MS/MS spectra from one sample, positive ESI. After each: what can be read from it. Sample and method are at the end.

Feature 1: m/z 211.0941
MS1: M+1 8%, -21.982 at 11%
{"mz_array": [51.9818,53.9870,67.0545,79.0214,81.0701,85.0288,90.9482,104.9635,109.1016,123.0807,123.1169,125.0600,150.9519,151.1121,153.0912,165.1279,193.8124,211.0953], "intensity_array": [331,348,390,363,534,339,403,505,498,408,356,946,378,542,999,512,361,319], "ion": ["","","C5H7+","","C6H9+","C4H5O2+","","","C8H13+","C8H11O+","","C7H9O2+","","","C9H13O2+","","","C9H16NaO4+ (precursor)"]}
Annotation?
Best ion formula, uncertain: C9H16NaO4+. A better scan would help confirm this. Confidence 0.76. Retention time: 8.4 min. Collision energy 35.
Possible structures for C9H16O4 [M+Na]+ (probability): 15% Azelaic acid, O=C(O)CCCCCCCC(=O)O; 85% not listed

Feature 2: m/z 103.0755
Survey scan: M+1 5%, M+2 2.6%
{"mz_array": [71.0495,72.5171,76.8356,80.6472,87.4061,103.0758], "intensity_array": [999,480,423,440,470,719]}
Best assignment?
The ion is C5H11O2+. A better scan would help confirm this. Much of the strong signal is not assigned to this ion. Retention time: 8.4 min. Collision energy 35.

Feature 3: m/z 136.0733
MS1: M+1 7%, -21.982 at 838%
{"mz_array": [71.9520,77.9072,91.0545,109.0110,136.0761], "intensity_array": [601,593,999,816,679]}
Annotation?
The ion is C6H11NNaO+. This ion alone may not settle the call. Retention time: 8.4 min. Collision energy 35.

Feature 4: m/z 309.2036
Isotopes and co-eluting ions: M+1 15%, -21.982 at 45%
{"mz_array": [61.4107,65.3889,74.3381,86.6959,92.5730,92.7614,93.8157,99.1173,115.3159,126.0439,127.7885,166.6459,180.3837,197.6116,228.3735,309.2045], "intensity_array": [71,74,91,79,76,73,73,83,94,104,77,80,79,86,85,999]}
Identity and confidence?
The ion is C16H30NaO4+. This ion alone may not settle the call. Retention time: 8.4 min. Collision energy 35.

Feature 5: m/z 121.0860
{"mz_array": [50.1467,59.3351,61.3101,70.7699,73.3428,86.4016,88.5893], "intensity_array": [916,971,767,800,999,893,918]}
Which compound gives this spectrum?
Best ion formula, uncertain: C5H13O3+. A better scan would help confirm this. Much of the strong signal is not assigned to this ion. The spectrum may be mixed. Retention time: 8.4 min. Collision energy 35.

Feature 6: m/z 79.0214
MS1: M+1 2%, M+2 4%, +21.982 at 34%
{"mz_array": [61.0110,62.0186,62.0838,62.9903,63.9981,79.0216], "intensity_array": [227,96,33,35,999,908], "ion": ["C2H5S+","","","","","C2H7OS+ (precursor)"]}
Which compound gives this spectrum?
[M+H]+ of C2H6OS: Dimethyl sulfoxide, C[S+](C)[O-]. Confidence 0.90. Retention time: 8.4 min. Collision energy 35.
Possible structures for C2H6OS [M+H]+ (probability): 90% Dimethyl sulfoxide, C[S+](C)[O-]; 10% not listed

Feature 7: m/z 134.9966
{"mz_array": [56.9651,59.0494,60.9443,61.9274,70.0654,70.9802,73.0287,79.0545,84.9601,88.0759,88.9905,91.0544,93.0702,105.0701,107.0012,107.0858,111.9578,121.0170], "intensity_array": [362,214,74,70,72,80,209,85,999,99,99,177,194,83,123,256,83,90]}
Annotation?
Reads as metal adduct ion. Confidence 0.85. The spectrum may be mixed. Retention time: 8.4 min. Collision energy 35.

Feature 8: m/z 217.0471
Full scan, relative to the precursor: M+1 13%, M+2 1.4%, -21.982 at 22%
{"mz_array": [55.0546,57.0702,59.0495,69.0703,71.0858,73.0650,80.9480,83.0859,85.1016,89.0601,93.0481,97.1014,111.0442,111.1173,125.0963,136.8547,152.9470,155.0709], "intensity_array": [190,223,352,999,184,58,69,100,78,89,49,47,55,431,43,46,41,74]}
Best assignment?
Fragments with one fitting formula: 111.0442 C6H7O2+, 89.0601 C4H9O2+, 73.0650 C4H9O+, 59.0495 C3H7O+, 57.0702 C4H9+, 55.0546 C4H7+. Formula: undetermined. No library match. Retention time: 8.5 min. Collision energy 35.

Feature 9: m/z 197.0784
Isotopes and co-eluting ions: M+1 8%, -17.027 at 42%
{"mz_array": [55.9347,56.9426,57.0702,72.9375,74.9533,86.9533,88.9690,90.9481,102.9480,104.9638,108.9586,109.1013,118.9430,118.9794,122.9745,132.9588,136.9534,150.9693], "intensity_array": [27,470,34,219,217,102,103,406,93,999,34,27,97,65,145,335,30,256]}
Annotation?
Reads as inorganic or metal-containing ion. Confidence 0.80. Retention time: 8.5 min. Collision energy 35.

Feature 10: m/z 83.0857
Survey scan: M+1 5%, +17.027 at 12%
{"mz_array": [55.0546,63.9351], "intensity_array": [999,122], "ion": ["C4H7+",""]}
Best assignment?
The ion is C6H11+. A better scan would help confirm this. Confidence 0.97. Retention time: 8.5 min. Collision energy 35.

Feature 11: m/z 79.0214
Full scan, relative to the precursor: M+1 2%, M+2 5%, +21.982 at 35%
{"mz_array": [52.5889,61.0111,62.0187,63.9981,75.8560,79.0216], "intensity_array": [33,229,63,999,32,911], "ion": ["","C2H5S+","","","","C2H7OS+ (precursor)"]}
Best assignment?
[M+H]+ of C2H6OS: Dimethyl sulfoxide, C[S+](C)[O-]. Confidence 0.90. Retention time: 8.5 min. Collision energy 35.
Possible structures for C2H6OS [M+H]+ (probability): 90% Dimethyl sulfoxide, C[S+](C)[O-]; 10% not listed

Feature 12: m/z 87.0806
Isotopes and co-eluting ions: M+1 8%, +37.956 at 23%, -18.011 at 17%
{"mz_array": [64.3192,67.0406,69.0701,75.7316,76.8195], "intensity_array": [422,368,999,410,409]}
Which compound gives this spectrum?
The ion is C5H11O+. A better scan would help confirm this. Much of the strong signal is not assigned to this ion. Retention time: 8.5 min. Collision energy 35.

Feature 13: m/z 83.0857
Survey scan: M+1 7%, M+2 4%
{"mz_array": [55.0546,72.7695], "intensity_array": [999,168], "ion": ["C4H7+",""]}
Identity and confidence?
C6H11+; most likely C6H12O as [M+H-H2O]+. No structure assigned. A better scan would help confirm this. Confidence 0.84. Retention time: 8.6 min. Collision energy 35.
Possible structures for C6H12O [M+H-H2O]+ (probability): 19% 2-HEXEN-1-OL, CCCC=CCO; 6% Cyclohexanol, OC1CCCCC1; 5% 1-hexen-3-ol, C=CC(O)CCC; 70% not listed

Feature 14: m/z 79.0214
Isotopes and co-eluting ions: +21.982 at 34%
{"mz_array": [55.3116,61.0111,62.0187,62.9902,63.9981,79.0216], "intensity_array": [28,179,78,33,999,714], "ion": ["","C2H5S+","","","","C2H7OS+ (precursor)"]}
Annotation?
[M+H]+ of C2H6OS: Dimethyl sulfoxide, C[S+](C)[O-]. Confidence 0.90. Retention time: 8.6 min. Collision energy 35.
Possible structures for C2H6OS [M+H]+ (probability): 90% Dimethyl sulfoxide, C[S+](C)[O-]; 10% not listed

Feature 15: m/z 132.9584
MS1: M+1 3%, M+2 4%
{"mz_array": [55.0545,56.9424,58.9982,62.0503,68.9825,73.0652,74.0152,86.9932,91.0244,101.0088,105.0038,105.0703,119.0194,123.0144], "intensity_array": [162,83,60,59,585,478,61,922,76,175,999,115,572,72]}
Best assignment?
Formula: undetermined. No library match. Retention time: 8.6 min. Collision energy 35.

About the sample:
Organism or sample type: Vibrio cholerae
Instrument: Thermo Fusion Orbitrap
Run details: method: rp pos; material: bacterial cells; strain: N16961 background; sample source: Bacterial origin; factor: mutanat
Title: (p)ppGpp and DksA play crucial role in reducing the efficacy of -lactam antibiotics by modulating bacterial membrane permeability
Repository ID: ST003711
